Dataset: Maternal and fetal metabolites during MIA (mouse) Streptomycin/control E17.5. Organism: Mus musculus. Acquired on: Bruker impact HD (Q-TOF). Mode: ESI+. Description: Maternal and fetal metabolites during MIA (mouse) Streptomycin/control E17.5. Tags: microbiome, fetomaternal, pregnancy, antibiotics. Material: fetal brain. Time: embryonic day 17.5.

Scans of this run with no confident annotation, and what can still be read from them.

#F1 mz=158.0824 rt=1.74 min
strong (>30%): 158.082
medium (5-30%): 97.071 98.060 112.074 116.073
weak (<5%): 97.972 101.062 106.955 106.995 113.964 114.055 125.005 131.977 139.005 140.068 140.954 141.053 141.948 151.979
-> Fragment formulas: 114.055 C5H8NO2+, 98.060 C5H8NO+. Ion C7H12NO3+, likely [M+H]+ of C7H11NO3; structure open.

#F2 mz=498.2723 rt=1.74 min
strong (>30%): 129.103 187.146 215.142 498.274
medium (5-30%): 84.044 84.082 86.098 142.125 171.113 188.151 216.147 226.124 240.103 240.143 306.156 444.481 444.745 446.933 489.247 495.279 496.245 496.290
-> Small ions: 86.098 C5H12N+, 84.082 C5H10N+. Commonly read as 86.098 (leucine or isoleucine immonium), though other structures fit.

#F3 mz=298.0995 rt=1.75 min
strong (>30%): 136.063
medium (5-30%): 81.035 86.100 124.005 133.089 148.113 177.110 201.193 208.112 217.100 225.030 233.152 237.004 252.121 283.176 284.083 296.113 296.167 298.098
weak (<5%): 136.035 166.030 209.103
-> Ion C11H16N5O3S+, likely [M+H]+ of C11H15N5O3S; structure open. A better scan would help confirm this.
Structure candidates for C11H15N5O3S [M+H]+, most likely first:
5'-methylthioadenosine, CSCC1OC(n2cnc3c(N)ncnc32)C(O)C1O (0.27)
CSC1C(O)C(CO)OC1n1cnc2c(N)ncnc21 (0.08)
CC1(n2cnc3c(N)ncnc32)OC(CO)C(O)C1S (0.07)
2-(6-aminopurin-9-yl)-5-(1-sulfanylethyl)oxolane-3,4-diol, CC(S)C1OC(n2cnc3c(N)ncnc32)C(O)C1O (0.03)
not listed (0.55)

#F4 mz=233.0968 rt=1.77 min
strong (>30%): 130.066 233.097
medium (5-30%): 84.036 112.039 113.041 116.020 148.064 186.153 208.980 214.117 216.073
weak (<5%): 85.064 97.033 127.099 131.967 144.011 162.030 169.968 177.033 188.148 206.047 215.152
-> Main product ions: 144.011 C5H6NO2S+, 130.066 C9H8N+, 113.041 C6H9S+, 112.039 C5H6NO2+. Ion formula probably C9H17N2O3S+.

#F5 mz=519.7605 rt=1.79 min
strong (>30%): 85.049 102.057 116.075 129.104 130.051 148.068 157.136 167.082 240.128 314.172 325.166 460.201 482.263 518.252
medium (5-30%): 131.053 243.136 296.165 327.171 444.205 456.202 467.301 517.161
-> Small ions: 130.051 C5H8NO3+, 102.057 C4H8NO2+.

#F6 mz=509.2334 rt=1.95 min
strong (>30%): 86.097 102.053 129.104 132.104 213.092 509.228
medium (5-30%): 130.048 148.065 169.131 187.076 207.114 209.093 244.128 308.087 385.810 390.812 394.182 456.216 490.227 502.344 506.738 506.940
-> Small ions: 132.104 C6H14NO2+, 129.104 C6H13N2O+, 86.097 C5H12N+. Commonly read as 86.097 (leucine or isoleucine immonium), though other structures fit.

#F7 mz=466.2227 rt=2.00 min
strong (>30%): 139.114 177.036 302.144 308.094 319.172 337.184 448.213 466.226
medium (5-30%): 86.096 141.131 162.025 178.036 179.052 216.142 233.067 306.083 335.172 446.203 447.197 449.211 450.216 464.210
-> Assigned ions: 448.213 C19H34N3O7S+, 308.094 C10H18N3O6S+. [M+H]+ of C19H35N3O8S; a weak lead is CCCCCC(O)C(CCO)SCC(NC(=O)CCC(N)C(=O)O)C(=O)NCC(=O)O or something close to it. Likely class: Carboxylic acids and derivatives.
Structure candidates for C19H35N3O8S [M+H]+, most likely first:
CCCCCC(O)C(CCO)SCC(NC(=O)CCC(N)C(=O)O)C(=O)NCC(=O)O (0.35)
not listed (0.65)

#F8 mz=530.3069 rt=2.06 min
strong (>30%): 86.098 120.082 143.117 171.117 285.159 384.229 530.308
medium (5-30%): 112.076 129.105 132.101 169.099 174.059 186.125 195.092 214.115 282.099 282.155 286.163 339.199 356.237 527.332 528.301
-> Small ions: 120.082 C8H10N+, 86.098 C5H12N+. Commonly read as 120.082 (phenylalanine immonium), 86.098 (leucine or isoleucine immonium), though other structures fit.

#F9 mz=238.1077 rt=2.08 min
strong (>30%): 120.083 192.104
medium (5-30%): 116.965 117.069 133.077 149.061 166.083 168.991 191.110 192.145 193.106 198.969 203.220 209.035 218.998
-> Assigned ions: 192.104 C11H14NO2+, 149.061 C9H9O2+. [M+H]+ of C12H15NO4; a weak lead is N-lactoyl-phenylalanine, CC(O)C(=O)NC(Cc1ccccc1)C(=O)O or something close to it. Likely class: Carboxylic acids and derivatives.
Structure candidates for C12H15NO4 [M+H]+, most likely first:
N-lactoyl-phenylalanine, CC(O)C(=O)NC(Cc1ccccc1)C(=O)O (0.36)
not listed (0.64)

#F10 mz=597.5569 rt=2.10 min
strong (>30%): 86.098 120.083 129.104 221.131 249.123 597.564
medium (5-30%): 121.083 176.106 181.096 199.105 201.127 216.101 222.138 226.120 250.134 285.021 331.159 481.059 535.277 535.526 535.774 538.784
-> Small ions: 86.098 C5H12N+. Commonly read as 86.098 (leucine or isoleucine immonium), though other structures fit.

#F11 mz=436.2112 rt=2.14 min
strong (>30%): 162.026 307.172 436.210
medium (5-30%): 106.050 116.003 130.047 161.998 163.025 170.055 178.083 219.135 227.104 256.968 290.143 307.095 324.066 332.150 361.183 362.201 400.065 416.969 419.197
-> Assigned ions: 361.183 C16H29N2O5S+, 307.172 C13H27N2O4S+, 307.095 C11H19N2O6S+, 290.143 C13H24NO4S+, 227.104 C10H15N2O4+, 163.025 C5H7O6+. Ion formula probably C18H34N3O7S+.
Structure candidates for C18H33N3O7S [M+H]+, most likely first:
Glutamyl-S-(C8H17O)-cysteinylglycine, CCCCCCCC(O)SCC(NC(=O)CCC(N)C(=O)O)C(=O)NCC(=O)O (0.06)
CCC(O)CCCCCSCC(NC(=O)CCC(N)C(=O)O)C(=O)NCC(=O)O (in silico) (0.05)
not listed (0.89)

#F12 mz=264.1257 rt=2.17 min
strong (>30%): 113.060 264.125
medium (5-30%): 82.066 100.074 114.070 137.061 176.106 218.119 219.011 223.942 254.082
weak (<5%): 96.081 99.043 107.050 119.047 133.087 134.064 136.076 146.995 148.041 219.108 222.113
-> Ion formula probably C14H18NO4+. A better scan would help confirm this.

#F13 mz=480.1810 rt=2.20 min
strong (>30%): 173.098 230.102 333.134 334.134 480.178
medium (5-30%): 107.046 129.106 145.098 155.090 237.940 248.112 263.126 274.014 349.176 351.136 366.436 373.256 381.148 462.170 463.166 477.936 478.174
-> Formula candidates: C22H30N3O7S+, score 0.09. Precursor loses H2O to 462.170.

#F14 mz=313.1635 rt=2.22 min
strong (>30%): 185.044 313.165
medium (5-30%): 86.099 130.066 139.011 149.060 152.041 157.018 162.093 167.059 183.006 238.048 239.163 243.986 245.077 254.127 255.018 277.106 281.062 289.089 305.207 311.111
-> Precursor loses C2H2O3 to 239.163. Small ions: 130.066 C9H8N+. Commonly read as 130.066 (indole methylene), though other structures fit.

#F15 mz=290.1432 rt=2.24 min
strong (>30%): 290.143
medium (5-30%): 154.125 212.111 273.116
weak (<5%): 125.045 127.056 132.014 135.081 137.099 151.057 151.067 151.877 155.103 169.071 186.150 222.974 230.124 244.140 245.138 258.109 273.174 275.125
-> Assigned ions: 273.116 C13H21O4S+, 230.124 C11H20NO2S+, 212.111 C11H18NOS+, 186.150 C10H20NO2+. Ion formula probably C13H24NO4S+.
